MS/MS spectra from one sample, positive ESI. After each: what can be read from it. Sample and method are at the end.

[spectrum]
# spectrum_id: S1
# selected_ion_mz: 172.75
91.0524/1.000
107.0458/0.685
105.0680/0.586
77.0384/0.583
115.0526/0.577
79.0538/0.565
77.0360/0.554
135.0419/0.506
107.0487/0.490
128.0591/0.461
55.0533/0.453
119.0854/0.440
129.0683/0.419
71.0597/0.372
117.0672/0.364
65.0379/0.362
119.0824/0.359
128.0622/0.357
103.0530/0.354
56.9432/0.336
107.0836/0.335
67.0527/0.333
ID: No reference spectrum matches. Formula: undetermined. Retention 828 s.

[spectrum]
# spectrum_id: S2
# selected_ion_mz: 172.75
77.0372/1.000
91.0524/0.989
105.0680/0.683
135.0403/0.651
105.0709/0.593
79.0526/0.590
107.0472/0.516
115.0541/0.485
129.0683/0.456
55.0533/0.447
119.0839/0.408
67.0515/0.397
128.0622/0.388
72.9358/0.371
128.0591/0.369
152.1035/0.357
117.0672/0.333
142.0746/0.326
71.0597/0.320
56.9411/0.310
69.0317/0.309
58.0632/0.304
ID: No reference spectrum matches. Formula: undetermined. Retention 828 s.

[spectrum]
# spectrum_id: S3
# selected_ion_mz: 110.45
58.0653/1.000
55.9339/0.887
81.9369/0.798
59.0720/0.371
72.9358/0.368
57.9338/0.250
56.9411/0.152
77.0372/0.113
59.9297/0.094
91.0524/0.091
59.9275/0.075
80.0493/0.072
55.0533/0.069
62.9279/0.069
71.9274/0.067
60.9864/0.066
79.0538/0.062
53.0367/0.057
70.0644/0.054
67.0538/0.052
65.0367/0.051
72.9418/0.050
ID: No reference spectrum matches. Formula: undetermined. Retention 828 s.

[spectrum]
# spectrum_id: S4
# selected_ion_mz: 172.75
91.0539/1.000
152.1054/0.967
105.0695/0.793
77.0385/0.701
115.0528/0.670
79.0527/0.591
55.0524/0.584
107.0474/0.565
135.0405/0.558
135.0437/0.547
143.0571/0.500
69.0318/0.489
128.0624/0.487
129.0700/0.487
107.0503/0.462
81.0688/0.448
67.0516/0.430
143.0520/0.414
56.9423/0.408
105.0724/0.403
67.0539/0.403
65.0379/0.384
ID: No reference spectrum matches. Formula: undetermined. Retention 827 s.

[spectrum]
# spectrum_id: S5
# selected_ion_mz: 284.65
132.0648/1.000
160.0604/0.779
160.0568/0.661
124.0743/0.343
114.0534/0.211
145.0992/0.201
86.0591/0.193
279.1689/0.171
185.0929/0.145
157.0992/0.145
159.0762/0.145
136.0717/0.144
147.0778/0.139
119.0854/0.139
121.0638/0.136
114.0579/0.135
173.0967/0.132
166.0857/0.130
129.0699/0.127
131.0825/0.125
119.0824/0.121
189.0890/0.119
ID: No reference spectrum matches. Formula: undetermined. Retention 828 s.

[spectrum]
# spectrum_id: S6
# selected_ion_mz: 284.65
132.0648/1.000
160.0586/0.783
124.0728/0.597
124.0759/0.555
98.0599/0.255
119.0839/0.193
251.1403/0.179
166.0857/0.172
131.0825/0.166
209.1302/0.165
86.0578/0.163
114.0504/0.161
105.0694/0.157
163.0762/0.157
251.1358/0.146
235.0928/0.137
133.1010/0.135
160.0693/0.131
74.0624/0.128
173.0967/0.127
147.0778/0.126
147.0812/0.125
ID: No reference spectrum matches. Formula: undetermined. Retention 828 s.

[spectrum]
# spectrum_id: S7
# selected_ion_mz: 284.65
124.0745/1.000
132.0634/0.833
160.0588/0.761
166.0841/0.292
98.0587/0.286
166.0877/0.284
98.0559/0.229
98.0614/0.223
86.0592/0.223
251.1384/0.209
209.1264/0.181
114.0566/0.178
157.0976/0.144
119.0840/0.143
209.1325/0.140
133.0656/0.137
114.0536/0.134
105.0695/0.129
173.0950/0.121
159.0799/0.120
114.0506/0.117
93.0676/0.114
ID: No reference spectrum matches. Formula: undetermined. Retention 827 s.

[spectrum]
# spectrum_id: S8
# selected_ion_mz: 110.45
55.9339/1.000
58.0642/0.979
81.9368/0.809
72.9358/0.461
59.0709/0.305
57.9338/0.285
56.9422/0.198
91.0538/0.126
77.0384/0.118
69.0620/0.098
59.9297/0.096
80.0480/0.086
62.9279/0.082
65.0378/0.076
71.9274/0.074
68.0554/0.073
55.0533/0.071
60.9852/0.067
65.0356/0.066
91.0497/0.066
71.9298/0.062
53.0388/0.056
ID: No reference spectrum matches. Formula: undetermined. Retention 829 s.

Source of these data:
Species named by the depositors: Water
Study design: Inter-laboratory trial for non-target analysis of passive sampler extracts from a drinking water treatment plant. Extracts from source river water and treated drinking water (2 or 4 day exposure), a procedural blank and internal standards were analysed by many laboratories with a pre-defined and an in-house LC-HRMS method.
Material: drinking water passive sampler extract
Method: in-house method, reversed-phase LC-HRMS
